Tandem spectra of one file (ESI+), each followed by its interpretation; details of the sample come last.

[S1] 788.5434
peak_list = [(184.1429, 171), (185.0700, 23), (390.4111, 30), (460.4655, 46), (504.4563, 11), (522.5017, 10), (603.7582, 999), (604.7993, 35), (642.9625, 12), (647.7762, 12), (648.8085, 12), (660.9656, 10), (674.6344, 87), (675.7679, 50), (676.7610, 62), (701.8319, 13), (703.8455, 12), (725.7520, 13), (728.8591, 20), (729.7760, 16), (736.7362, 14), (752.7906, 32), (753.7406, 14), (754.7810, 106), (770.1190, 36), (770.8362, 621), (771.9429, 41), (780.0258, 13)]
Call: Ion formula probably C42H79NO10P+. Some main peaks are unassigned, so the spectrum may be mixed. Eluted at 32.2 min.

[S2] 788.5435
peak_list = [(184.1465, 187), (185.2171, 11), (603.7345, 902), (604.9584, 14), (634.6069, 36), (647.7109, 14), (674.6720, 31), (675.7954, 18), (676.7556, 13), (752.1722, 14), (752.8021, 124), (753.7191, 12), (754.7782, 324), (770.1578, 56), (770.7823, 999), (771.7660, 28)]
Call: Ion formula probably C42H79NO10P+. Some main peaks are unassigned, so the spectrum may be mixed. Eluted at 33.2 min.

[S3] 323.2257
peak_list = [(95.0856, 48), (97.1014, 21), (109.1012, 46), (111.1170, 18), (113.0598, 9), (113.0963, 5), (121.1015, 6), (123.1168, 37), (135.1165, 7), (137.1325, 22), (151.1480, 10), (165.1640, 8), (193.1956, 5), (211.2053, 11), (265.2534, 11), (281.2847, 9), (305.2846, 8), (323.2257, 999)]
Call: Fragments with one fitting formula: 165.1640 C12H21+, 151.1480 C11H19+, 137.1325 C10H17+, 135.1165 C10H15+, 123.1168 C9H15+, 121.1015 C9H13+, 111.1170 C8H15+, 109.1012 C8H13+, 97.1014 C7H13+, 95.0856 C7H11+. Ranked ion formulas (unconfirmed): C16H35O4S+ (86% of fragment height); C17H31N4S+ (78% of fragment height). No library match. Eluted at 33.2 min.

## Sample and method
Source: Homo sapiens
Acquired on: LTQ Orbitrap Velos
Study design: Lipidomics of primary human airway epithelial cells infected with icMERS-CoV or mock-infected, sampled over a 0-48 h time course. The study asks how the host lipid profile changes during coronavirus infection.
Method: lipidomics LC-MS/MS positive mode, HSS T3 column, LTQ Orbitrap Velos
Material: primary human airway epithelial cells
Treatment: icMERS-CoV infection
Time: 24 h
Project: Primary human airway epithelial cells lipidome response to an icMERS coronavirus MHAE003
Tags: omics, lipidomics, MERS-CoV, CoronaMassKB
